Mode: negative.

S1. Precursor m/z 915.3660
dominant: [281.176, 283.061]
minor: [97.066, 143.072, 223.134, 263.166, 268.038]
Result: Low-mass fragments fit 143.072 C7H11O3-, 97.066 C6H9O-. CE 27.5.

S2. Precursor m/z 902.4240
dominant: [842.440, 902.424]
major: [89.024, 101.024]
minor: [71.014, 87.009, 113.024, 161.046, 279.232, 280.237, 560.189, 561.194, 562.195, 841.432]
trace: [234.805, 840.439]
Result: Low-mass fragments fit 161.046 C6H9O5-, 113.024 C5H5O3-, 101.024 C4H5O3-, 89.024 C3H5O3-, 87.009 C3H3O3-, 71.014 C3H3O2-. Possible markers: 89.024 (lactate). CE 27.5.

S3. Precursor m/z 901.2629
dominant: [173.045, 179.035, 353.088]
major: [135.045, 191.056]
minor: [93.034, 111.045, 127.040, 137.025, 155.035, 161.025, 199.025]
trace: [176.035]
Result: Best ion formula, uncertain: C39H49O24-. Estimated probability 0.63. CE 27.5.
Annotated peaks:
353.088 C16H17O9-
199.025 C8H7O6-
191.056 C7H11O6-
179.035 C9H7O4-
173.045 C7H9O5-
161.025 C9H5O3-
155.035 C7H7O4-
137.025 C7H5O3-
135.045 C8H7O2-
127.040 C6H7O3-
111.045 C6H7O2-
93.034 C6H5O-

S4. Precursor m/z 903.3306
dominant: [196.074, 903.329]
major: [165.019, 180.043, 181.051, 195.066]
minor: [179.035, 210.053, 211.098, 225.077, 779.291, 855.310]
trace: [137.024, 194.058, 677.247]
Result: Best ion formula, uncertain: C44H55O20-. Estimated probability 0.64. CE 27.5.
Annotated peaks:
903.329 C44H55O20- (precursor)
855.310 C43H51O18- (loss of CH4O2)
779.291 C41H47O15- (loss of C3H8O5)
677.247 C33H41O15-
225.077 C11H13O5-
211.098 C11H15O4-
210.053 C10H10O5-•
196.074 C10H12O4-•
195.066 C10H11O4-
181.051 C9H9O4-
180.043 C9H8O4-•
179.035 C9H7O4-
165.019 C8H5O4-
137.024 C7H5O3-

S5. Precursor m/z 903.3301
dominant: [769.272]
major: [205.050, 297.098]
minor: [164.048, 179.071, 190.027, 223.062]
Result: Best ion formula, uncertain: C44H55O20-. Estimated probability 0.85. CE 27.5.
Annotated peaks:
769.272 C39H45O16- (loss of C5H10O4)
297.098 C14H17O7-
223.062 C11H11O5-
205.050 C11H9O4-
190.027 C10H6O4-•
179.071 C10H11O3-
164.048 C9H8O3-•

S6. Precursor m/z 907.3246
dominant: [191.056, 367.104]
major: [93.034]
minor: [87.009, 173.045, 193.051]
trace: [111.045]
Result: Low-mass fragments fit 93.034 C6H5O-, 87.009 C3H3O3-. Possible markers: 93.034 (phenolate). CE 27.5.

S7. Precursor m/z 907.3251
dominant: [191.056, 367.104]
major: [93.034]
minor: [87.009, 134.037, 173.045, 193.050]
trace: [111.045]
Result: Low-mass fragments fit 93.034 C6H5O-, 87.009 C3H3O3-. Possible markers: 93.034 (phenolate). CE 27.5.

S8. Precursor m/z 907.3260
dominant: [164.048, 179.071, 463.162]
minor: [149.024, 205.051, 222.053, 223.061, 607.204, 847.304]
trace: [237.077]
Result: Best ion formula, uncertain: C43H55O21-. Estimated probability 0.51. CE 27.5.
Annotated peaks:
847.304 C41H51O19- (loss of C2H4O2)
607.204 C29H35O14-
463.162 C23H27O10-
237.077 C12H13O5-
223.061 C11H11O5-
205.051 C11H9O4-
179.071 C10H11O3-
164.048 C9H8O3-•
149.024 C8H5O3-

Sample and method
Organism listed for the study: Coptis chinensis
Instrument: Q Exactive
Title: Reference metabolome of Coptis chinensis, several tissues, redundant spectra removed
